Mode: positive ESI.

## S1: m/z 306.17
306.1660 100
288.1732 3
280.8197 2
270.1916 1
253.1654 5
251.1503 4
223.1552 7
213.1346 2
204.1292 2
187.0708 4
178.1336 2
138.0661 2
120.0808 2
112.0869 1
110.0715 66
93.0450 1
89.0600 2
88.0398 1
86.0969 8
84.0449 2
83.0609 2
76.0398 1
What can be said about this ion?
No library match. No confident formula. Small ions: 110.0715 C5H8N3+, 86.0969 C5H12N+. Possible markers: 110.0715 (histidine immonium). Retention time: 3.5 min.

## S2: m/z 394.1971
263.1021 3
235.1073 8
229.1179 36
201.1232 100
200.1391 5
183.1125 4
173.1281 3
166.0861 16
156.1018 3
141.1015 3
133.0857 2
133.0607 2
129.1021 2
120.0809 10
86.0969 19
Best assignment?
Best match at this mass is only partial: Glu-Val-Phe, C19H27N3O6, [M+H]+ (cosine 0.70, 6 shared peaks). No confident formula. Small ions: 120.0809 C8H10N+, 86.0969 C5H12N+. Possible markers: 86.0969 (leucine or isoleucine immonium). Retention time: 3.5 min.

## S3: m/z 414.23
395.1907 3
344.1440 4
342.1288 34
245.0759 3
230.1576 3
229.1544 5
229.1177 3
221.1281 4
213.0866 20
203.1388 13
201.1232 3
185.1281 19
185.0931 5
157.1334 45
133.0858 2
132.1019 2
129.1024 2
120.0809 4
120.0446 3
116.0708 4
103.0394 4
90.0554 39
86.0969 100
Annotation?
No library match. No confident formula. Small ions: 157.1334 C8H17N2O+, 90.0554 C3H8NO2+, 86.0969 C5H12N+. Possible markers: 86.0969 (leucine or isoleucine immonium). Retention time: 3.5 min.

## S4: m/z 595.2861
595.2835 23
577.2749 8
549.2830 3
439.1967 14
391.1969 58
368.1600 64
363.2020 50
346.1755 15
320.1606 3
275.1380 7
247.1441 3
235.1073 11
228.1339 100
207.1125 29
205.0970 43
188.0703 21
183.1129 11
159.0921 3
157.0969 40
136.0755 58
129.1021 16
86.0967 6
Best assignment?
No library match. No confident formula. Small ions: 157.0969 C7H13N2O2+, 136.0755 C8H10NO+, 129.1021 C6H13N2O+, 86.0967 C5H12N+. Possible markers: 136.0755 (tyrosine immonium). Retention time: 3.5 min.

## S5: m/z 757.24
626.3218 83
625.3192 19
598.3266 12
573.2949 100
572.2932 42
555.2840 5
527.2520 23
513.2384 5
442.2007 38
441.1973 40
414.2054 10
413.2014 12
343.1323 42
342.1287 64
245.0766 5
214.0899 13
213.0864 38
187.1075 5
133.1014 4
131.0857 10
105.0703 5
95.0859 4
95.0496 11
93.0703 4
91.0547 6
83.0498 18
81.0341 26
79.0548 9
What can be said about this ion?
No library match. No confident formula. Small ions: 131.0857 C10H11+, 95.0496 C6H7O+, 83.0498 C5H7O+, 81.0341 C5H5O+, 79.0548 C6H7+. Retention time: 3.6 min.

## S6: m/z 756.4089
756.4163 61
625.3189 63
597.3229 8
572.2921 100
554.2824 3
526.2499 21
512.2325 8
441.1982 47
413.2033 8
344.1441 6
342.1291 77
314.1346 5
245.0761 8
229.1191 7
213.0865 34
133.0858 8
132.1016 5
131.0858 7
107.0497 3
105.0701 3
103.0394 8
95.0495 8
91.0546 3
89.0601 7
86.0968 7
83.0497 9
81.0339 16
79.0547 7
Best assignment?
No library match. No confident formula. Small ions: 133.0858 C6H13O3+, 103.0394 C4H7O3+, 95.0495 C6H7O+, 83.0497 C5H7O+, 81.0339 C5H5O+. Retention time: 3.6 min.

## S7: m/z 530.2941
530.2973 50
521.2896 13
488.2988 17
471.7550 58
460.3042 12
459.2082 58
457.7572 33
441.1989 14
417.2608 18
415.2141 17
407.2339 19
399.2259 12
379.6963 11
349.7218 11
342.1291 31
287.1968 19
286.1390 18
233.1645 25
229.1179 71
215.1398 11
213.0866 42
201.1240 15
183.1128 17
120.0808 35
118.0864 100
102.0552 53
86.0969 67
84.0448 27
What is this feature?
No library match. No confident formula. Small ions: 120.0808 C8H10N+, 118.0864 C5H12NO2+, 102.0552 C4H8NO2+, 86.0969 C5H12N+, 84.0448 C4H6NO+. Possible markers: 120.0808 (phenylalanine immonium), 86.0969 (leucine or isoleucine immonium), 84.0448 (glutamate or glutamine fragment). Retention time: 3.6 min.

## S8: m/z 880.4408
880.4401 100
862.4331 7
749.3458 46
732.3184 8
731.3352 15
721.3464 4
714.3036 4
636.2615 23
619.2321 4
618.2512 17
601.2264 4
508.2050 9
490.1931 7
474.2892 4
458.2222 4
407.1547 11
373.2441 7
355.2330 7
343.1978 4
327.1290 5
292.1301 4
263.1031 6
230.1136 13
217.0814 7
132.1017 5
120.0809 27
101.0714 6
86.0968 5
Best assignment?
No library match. No confident formula. Small ions: 132.1017 C6H14NO2+, 120.0809 C8H10N+, 101.0714 C4H9N2O+, 86.0968 C5H12N+. Possible markers: 120.0809 (phenylalanine immonium). Retention time: 3.7 min.

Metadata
Organism: Homo sapiens
Instrument: Q Exactive
Study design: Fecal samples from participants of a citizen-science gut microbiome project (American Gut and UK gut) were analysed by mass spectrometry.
Method: Q Exactive
Material: feces
Project: AMG SeedGrant
Accession: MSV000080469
